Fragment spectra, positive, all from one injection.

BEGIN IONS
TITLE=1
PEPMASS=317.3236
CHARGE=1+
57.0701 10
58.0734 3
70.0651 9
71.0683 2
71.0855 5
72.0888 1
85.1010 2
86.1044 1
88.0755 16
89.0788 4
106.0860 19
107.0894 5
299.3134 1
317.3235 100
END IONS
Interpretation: Ion formula C19H42NO2+; adduct and structure open. What was isolated is the M+1 isotope of that ion. Eluted at 168 s.

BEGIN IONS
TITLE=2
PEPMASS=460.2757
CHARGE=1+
55.0545 7 C4H7+
56.0497 6 C3H6N+
69.0698 5 C5H9+
70.0651 67 C4H8N+
72.0807 89 C4H10N+
74.0599 12 C3H8NO+
83.0602 6 C4H7N2+
84.0442 25 C4H6NO+
84.0806 13 C5H10N+
86.0962 100 C5H12N+
87.0550 4 C3H7N2O+
101.0708 9 C4H9N2O+
102.0547 5 C4H8NO2+
110.0710 4 C5H8N3+
117.1019 5 C5H13N2O+
120.0804 4 C8H10N+
129.1019 10 C6H13N2O+
130.0497 4 C5H8NO3+
143.1177 6 C7H15N2O+
147.0761 5 C5H11N2O3+
173.1281 6 C8H17N2O2+
183.1123 4 C9H15N2O2+
201.1230 5 C9H17N2O3+
215.1386 8 C10H19N2O3+
228.1338 12 C10H18N3O3+
242.1494 10 C11H20N3O3+
247.1094 8
460.2710 5 C20H38N5O7+ (precursor)
END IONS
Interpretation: Tentatively CCC(C)C(NC(=O)C(NC(=O)C(CC(N)=O)NC(=O)C(N)CC(C)C)C(C)O)C(=O)O or a related isomer (C20H37N5O7, [M+H]+). A better scan would help confirm this. Eluted at 132 s.

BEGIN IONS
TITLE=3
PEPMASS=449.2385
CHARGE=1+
56.0497 4 C3H6N+
70.0651 100 C4H8N+
72.0807 16 C4H10N+
84.0442 9 C4H6NO+
84.0806 7 C5H10N+
86.0962 47 C5H12N+
102.0548 5 C4H8NO2+
110.0710 11 C5H8N3+
116.0704 15 C5H10NO2+
120.0805 17 C8H10N+
136.0755 33 C8H10NO+
143.1176 7 C7H15N2O+
203.1026 4 C8H15N2O4+
215.1386 14 C10H19N2O3+
229.1543 5 C11H21N2O3+
263.1403 6
279.1332 15 C14H19N2O4+
END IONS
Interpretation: Ion formula probably C22H33N4O6+. Eluted at 137 s.

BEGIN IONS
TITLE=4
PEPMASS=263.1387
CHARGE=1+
69.0699 7 C5H9+
70.0651 100 C4H8N+
86.0962 62 C5H12N+
150.0581 5
263.1391 22 C14H19N2O3+ (precursor)
END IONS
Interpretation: Likely Prolylyphenylalanine, O=C(O)C(Cc1ccccc1)NC(=O)C1CCCN1 or a close isomer (C14H18N2O3, [M+H]+). Eluted at 85 s.
Ranked candidates for C14H18N2O3 [M+H]+: Prolylyphenylalanine, O=C(O)C(Cc1ccccc1)NC(=O)C1CCCN1: 0.76 | not listed: 0.24

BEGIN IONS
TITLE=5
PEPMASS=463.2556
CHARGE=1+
56.0497 5 C3H6N+
60.0446 4 C2H6NO+
69.0699 4 C5H9+
70.0651 100 C4H8N+
72.0807 27 C4H10N+
74.0599 5 C3H8NO+
84.0442 7 C4H6NO+
84.0807 6 C5H10N+
86.0963 76 C5H12N+
110.0711 17 C5H8N3+
116.0704 8 C5H10NO2+
120.0806 26 C8H10N+
159.0914 4 C10H11N2+
173.1282 15 C8H17N2O2+
187.1438 5 C9H19N2O2+
201.1231 8 C9H17N2O3+
215.1387 11 C10H19N2O3+
229.1542 9 C11H21N2O3+
263.1400 27
296.1964 5 C15H26N3O3+
END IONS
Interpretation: Likely formula C20H38N4O6S ([M+H]+, ion C20H39N4O6S+). Eluted at 141 s.

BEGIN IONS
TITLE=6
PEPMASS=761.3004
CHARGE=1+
211.1222 4 C14H15N2+
212.1298 6
225.1016 7 C14H13N2O+
239.1172 6 C15H15N2O+
240.1249 4
271.1435 11 C16H19N2O2+
299.1381 100 C17H19N2O3+
475.1699 24 C23H27N2O9+
END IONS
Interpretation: Likely formula C39H44N4O12 ([M+H]+, ion C39H45N4O12+). Eluted at 164 s.
Ranked candidates for C39H44N4O12 [M+H]+: Bilirubin glucuronide, C=CC1=C(C)C(=Cc2[nH]c(Cc3[nH]c(C=C4NC(=O)C(C)=C4C=C)c(C)c3CCC(=O)O)c(CCC(=O)OC3OC(C(=O)O)C(O)C(O)C3O)c2C)NC1=O: 0.27 | mono(glucosyluronic acid)bilirubin, C=CC1=C(C)C(=Cc2[nH]c(Cc3[nH]c(C=C4NC(=O)C(C)=C4C=C)c(C)c3CCC(=O)OC3OC(C(=O)O)C(O)C(O)C3O)c(CCC(=O)O)c2C)NC1=O: 0.24 | C=CC1=C(C)C(=Cc2[nH]c(Cc3[nH]c(C=C4NC(=O)C(C)=C4C=C)c(C)c3CCC(=O)OC3C(O)C(O)OC(C(=O)O)C3O)c(CCC(=O)O)c2C)NC1=O: 0.06 | C=CC1=C(C)C(=Cc2[nH]c(Cc3[nH]c(C=C4NC(=O)C(C)=C4C=C)c(C)c3CCC(=O)O)c(CCC(=O)OC3C(O)C(O)OC(C(=O)O)C3O)c2C)NC1=O: 0.06 | C=CC1=C(C)C(=Cc2[nH]c(Cc3[nH]c(C=C4NC(=O)C(C)=C4C=C)c(C)c3CCC(=O)O)c(CCC(=O)OC3C(O)OC(C(=O)O)C(O)C3O)c2C)NC1=O: 0.04 | not listed: 0.33

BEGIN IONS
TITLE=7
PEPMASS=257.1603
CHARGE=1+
55.0545 4 C4H7+
56.0497 5 C3H6N+
57.0701 6 C4H9+
69.0699 9 C5H9+
70.0651 61 C4H8N+
72.0807 20 C4H10N+
83.0602 17 C4H7N2+
84.0443 26 C4H6NO+
84.0806 16 C5H10N+
86.0963 35 C5H12N+
93.0445 5 C5H5N2+
98.0601 5 C5H8NO+
98.0963 5 C6H12N+
101.0708 4 C4H9N2O+
110.0711 100 C5H8N3+
112.0868 4 C5H10N3+
112.1117 7 C7H14N+
115.0866 5 C5H11N2O+
129.0657 9 C5H9N2O2+
129.1018 6 C6H13N2O+
154.1224 5 C9H16NO+
156.0765 13 C6H10N3O2+
175.1187 6 C6H15N4O2+ (loss of C5H6O)
239.1138 14
248.1553 5
END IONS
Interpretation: Ion formula probably C11H21N4O3+. The call may need more than this one scan. Eluted at 89 s.

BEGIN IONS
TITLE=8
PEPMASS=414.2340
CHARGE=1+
70.0651 100 C4H8N+
72.0807 8 C4H10N+
84.0443 7 C4H6NO+
84.0806 9 C5H10N+
86.0962 36 C5H12N+
110.0711 4 C5H8N3+
122.0707 4 C6H8N3+
127.0865 6 C6H11N2O+
129.1019 9 C6H13N2O+
173.0917 19 C7H13N2O3+
187.1074 30 C8H15N2O3+
215.1386 14 C10H19N2O3+
230.1133 7 C9H16N3O4+
242.1494 6 C11H20N3O3+
END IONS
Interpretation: Ion formula probably C18H32N5O6+. Eluted at 86 s.

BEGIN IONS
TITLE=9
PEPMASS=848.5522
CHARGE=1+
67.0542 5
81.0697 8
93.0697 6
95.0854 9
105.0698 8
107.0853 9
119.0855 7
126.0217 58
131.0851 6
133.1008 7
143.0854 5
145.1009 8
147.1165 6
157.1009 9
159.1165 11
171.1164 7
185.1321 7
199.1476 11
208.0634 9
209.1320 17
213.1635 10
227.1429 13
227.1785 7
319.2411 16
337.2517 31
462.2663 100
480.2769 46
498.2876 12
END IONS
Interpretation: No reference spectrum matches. No confident formula. By mass alone: 171.1164 C13H15+, 159.1165 C12H15+, 157.1009 C12H13+, 147.1165 C11H15+, 145.1009 C11H13+, 143.0854 C11H11+, 133.1008 C10H13+, 131.0851 C10H11+, 119.0855 C9H11+, 107.0853 C8H11+, 105.0698 C8H9+, 95.0854 C7H11+, 93.0697 C7H9+, 81.0697 C6H9+, 67.0542 C5H7+. Eluted at 156 s.

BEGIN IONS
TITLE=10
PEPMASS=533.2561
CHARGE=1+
56.0497 9 C3H6N+
60.0446 11 C2H6NO+
70.0651 58 C4H8N+
72.0808 32 C4H10N+
74.0600 24 C3H8NO+
83.0604 10 C4H7N2+
84.0443 40 C4H6NO+
84.0807 18 C5H10N+
86.0963 100 C5H12N+
87.0553 15 C3H7N2O+
88.0390 13 C3H6NO2+
101.0709 24 C4H9N2O+
102.0547 14 C4H8NO2+
110.0715 19 C5H8N3+
120.0807 8 C8H10N+
127.0502 8 C5H7N2O2+
129.1021 8 C6H13N2O+
130.0496 12 C5H8NO3+
133.0610 8 C4H9N2O3+
141.0656 10 C6H9N2O2+
147.0762 9 C5H11N2O3+
157.1333 11 C8H17N2O+
159.0763 11 C6H11N2O3+
187.1440 25 C9H19N2O2+
215.1388 8 C10H19N2O3+
216.0978 8 C8H14N3O4+
217.0813 9 C8H13N2O5+
319.1252 8
END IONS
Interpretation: Ion formula probably C21H37N6O10+. Eluted at 70 s.

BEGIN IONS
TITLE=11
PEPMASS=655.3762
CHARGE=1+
69.0698 6 C5H9+
70.0650 100 C4H8N+
72.0806 16 C4H10N+
83.0602 27 C4H7N2+
84.0442 81 C4H6NO+
86.0962 89 C5H12N+
101.0707 28 C4H9N2O+
110.0710 9 C5H8N3+
128.0815 43 C5H10N3O+
129.0655 46 C5H9N2O2+
146.0920 20 C5H12N3O2+
183.1488 15 C10H19N2O+
187.1073 18 C8H15N2O3+
208.1077 7 C10H14N3O2+
211.1185 16 C9H15N4O2+
211.1434 6 C11H19N2O2+
212.1023 6 C9H14N3O3+
239.1133 32 C10H15N4O3+
240.0973 23 C10H14N3O4+
257.1238 20 C10H17N4O4+
314.1703 7 C14H24N3O5+
352.1968 7
353.1809 22
370.2074 15
399.2591 7
451.2654 15
452.2477 7
469.2758 21 C21H37N6O6+
END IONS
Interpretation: Likely formula C29H50N8O9 ([M+H]+, ion C29H51N8O9+). A better scan would help confirm this. Eluted at 135 s.

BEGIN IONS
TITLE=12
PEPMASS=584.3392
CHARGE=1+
70.0650 100 C4H8N+
72.0806 27 C4H10N+
84.0442 9 C4H6NO+
84.0806 9 C5H10N+
86.0962 25 C5H12N+
110.0710 14 C5H8N3+
129.0655 4 C5H9N2O2+
129.1019 7 C6H13N2O+
141.0655 6 C6H9N2O2+
143.1176 23 C7H15N2O+
171.1124 15 C8H15N2O2+
183.1488 6 C10H19N2O+
229.1541 31 C11H21N2O3+
242.1493 4 C11H20N3O3+
356.1920 11 C15H26N5O5+
479.2545 6
END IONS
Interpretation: Ion formula probably C26H46N7O8+. Eluted at 137 s.

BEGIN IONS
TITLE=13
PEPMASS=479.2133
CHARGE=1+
70.0651 100 C4H8N+
72.0806 12 C4H10N+
84.0443 10 C4H6NO+
84.0807 6 C5H10N+
86.0963 7 C5H12N+
91.0539 4 C7H7+
102.0550 6 C4H8NO2+
120.0807 11 C8H10N+
136.0755 40 C8H10NO+
147.0760 4 C5H11N2O3+
187.1075 81 C8H15N2O3+
293.1119 5 C14H17N2O5+
479.2185 11 C22H31N4O8+ (precursor)
END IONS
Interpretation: Likely formula C22H30N4O8 ([M+H]+, ion C22H31N4O8+). Eluted at 95 s.
Ranked candidates for C22H30N4O8 [M+H]+: CC(NC(=O)C1CCCN1C(=O)C(Cc1ccc(O)cc1)NC(=O)C(N)CCC(=O)O)C(=O)O (in silico): 0.06 | CC(NC(=O)C1CCCN1C(=O)C(CCC(=O)O)NC(=O)C(N)Cc1ccc(O)cc1)C(=O)O (in silico): 0.05 | not listed: 0.89

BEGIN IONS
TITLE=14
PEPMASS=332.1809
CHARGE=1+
55.0545 8 C4H7+
70.0651 10 C4H8N+
72.0807 92 C4H10N+
84.0442 19 C4H6NO+
86.0962 100 C5H12N+
88.0391 4 C3H6NO2+
102.0548 23 C4H8NO2+
118.0860 7 C5H12NO2+
127.0862 5 C6H11N2O+
132.1017 8 C6H14NO2+
142.0860 4 C7H12NO2+
155.0811 7 C7H11N2O2+
169.0969 5 C8H13N2O2+
173.0918 21 C7H13N2O3+
185.1646 19 C10H21N2O+
187.1074 29 C8H15N2O3+
201.0866 24 C8H13N2O4+
203.1386 7 C9H19N2O3+
213.1594 13 C11H21N2O2+
215.1024 21 C9H15N2O4+
215.1368 5
233.1125 9 C9H17N2O5+ (loss of C5H9NO)
243.1335 10 C11H19N2O4+ (loss of C3H7NO2)
END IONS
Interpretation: Tentatively Val-Asp-Val, CC(C)C(N)C(=O)NC(CC(=O)O)C(=O)NC(C(=O)O)C(C)C or a related isomer (C14H25N3O6, [M+H]+). Eluted at 126 s.
Ranked candidates for C14H25N3O6 [M+H]+: Val-Asp-Val, CC(C)C(N)C(=O)NC(CC(=O)O)C(=O)NC(C(=O)O)C(C)C: 0.57 | not listed: 0.43

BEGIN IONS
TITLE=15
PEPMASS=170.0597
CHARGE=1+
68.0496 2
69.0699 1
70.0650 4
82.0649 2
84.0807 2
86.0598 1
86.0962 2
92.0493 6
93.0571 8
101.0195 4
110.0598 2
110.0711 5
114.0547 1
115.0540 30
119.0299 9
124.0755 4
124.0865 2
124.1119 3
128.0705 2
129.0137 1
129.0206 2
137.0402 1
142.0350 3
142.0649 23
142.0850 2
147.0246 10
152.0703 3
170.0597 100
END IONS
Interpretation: Ion formula C11H8NO+; adduct and structure open. Eluted at 70 s.

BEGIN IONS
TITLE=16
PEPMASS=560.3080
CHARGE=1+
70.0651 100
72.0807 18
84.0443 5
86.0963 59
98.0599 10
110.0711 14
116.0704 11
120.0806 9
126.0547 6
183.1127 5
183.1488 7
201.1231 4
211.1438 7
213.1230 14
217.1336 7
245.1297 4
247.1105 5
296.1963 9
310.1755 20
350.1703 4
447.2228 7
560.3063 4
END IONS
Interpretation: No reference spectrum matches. No confident formula. By mass alone: 126.0547 C6H8NO2+, 120.0806 C8H10N+, 116.0704 C5H10NO2+, 110.0711 C5H8N3+, 98.0599 C5H8NO+, 86.0963 C5H12N+, 72.0807 C4H10N+, 70.0651 C4H8N+. Eluted at 141 s.

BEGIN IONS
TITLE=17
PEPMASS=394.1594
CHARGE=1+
70.0651 100 C4H8N+
72.0807 11 C4H10N+
84.0444 5 C4H6NO+
84.0807 11 C5H10N+
86.0963 9 C5H12N+
88.0392 7 C3H6NO2+
110.0711 5 C5H8N3+
116.0704 15 C5H10NO2+
120.0806 14 C8H10N+
125.0707 5 C6H9N2O+
129.1016 4 C6H13N2O+
136.0754 16 C8H10NO+
182.0807 5 C9H12NO3+
185.0918 15 C8H13N2O3+
213.0869 13 C9H13N2O4+
231.0971 4 C9H15N2O5+
279.1339 6 C14H19N2O4+
315.1833 6
394.1608 11 C18H24N3O7+ (precursor)
END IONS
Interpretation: Tentatively Asp-Pro-Tyr, NC(CC(=O)O)C(=O)N1CCCC1C(=O)NC(Cc1ccc(O)cc1)C(=O)O or a related isomer (C18H23N3O7, [M+H]+). Eluted at 91 s.
Ranked candidates for C18H23N3O7 [M+H]+: Asp-Pro-Tyr, NC(CC(=O)O)C(=O)N1CCCC1C(=O)NC(Cc1ccc(O)cc1)C(=O)O: 0.38 | Asp-Tyr-Pro, NC(CC(=O)O)C(=O)NC(Cc1ccc(O)cc1)C(=O)N1CCCC1C(=O)O: 0.03 | not listed: 0.59

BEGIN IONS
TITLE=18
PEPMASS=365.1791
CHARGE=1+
56.0497 5 C3H6N+
70.0651 20 C4H8N+
72.0807 18 C4H10N+
73.0839 3
74.0599 4 C3H8NO+
83.0603 5 C4H7N2+
84.0443 15 C4H6NO+
84.0807 7 C5H10N+
86.0962 13 C5H12N+
88.0392 3 C3H6NO2+
102.0546 4 C4H8NO2+
104.0531 2
110.0710 7 C5H8N3+
120.0807 12 C8H10N+
129.1018 3 C6H13N2O+
130.0495 3 C5H8NO3+
138.0522 4 C5H9NNaO2+
147.0762 3 C5H11N2O3+
155.0425 27 C4H8N2NaO3+
169.0583 4 C5H10N2NaO3+
197.0895 2 C7H14N2NaO3+
234.0844 7 C9H13N3NaO3+
252.0949 26 C9H15N3NaO4+
266.1113 7 C10H17N3NaO4+ (loss of C5H9NO)
268.1263 4 C10H19N3NaO4+ (loss of C5H7NO)
294.1414 4 C12H21N3NaO4+ (loss of C3H5NO)
347.1710 3
365.1790 100 C15H26N4NaO5+ (precursor)
END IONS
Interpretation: Ion formula probably C15H26N4NaO5+. Eluted at 116 s.

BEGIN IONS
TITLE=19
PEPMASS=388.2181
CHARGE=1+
56.0497 5 C3H6N+
70.0650 6 C4H8N+
72.0807 11 C4H10N+
83.0602 39 C4H7N2+
84.0442 100 C4H6NO+
86.0962 40 C5H12N+
101.0708 13 C4H9N2O+
128.0816 25 C5H10N3O+
129.0656 40 C5H9N2O2+
132.1017 19 C6H14NO2+
146.0921 5 C5H12N3O2+
195.0762 5 C9H11N2O3+
197.1282 9 C10H17N2O2+
211.1187 12 C9H15N4O2+
212.1027 8 C9H14N3O3+
239.1134 11 C10H15N4O3+
240.0974 43 C10H14N3O4+
242.1494 6 C11H20N3O3+
243.1333 8 C11H19N2O4+
257.1239 9 C10H17N4O4+
353.1811 6 C16H25N4O5+ (loss of H2O + NH3)
354.1650 7
370.2076 41 C16H28N5O5+ (loss of H2O)
371.1917 7 C16H27N4O6+ (loss of NH3)
388.2189 5 C16H30N5O6+ (precursor)
END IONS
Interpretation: Tentatively Gln-Gln-Ile, CCC(C)C(NC(=O)C(CCC(N)=O)NC(=O)C(N)CCC(N)=O)C(=O)O or a related isomer (C16H29N5O6, [M+H]+). Eluted at 94 s.
Ranked candidates for C16H29N5O6 [M+H]+: Gln-Gln-Leu, CC(C)CC(NC(=O)C(CCC(N)=O)NC(=O)C(N)CCC(N)=O)C(=O)O: 0.28 | Gln-Gln-Ile, CCC(C)C(NC(=O)C(CCC(N)=O)NC(=O)C(N)CCC(N)=O)C(=O)O: 0.15 | not listed: 0.57

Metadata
Species: Mus musculus
Acquired on: Q Exactive
Preparation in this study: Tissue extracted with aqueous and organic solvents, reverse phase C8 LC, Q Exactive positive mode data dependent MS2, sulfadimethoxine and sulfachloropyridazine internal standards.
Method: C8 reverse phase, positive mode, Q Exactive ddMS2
Time: 89 days post infection
Material: small intestine contents
Treatment: uninfected control
Project: Mice GIMap Small-Intestine Positive
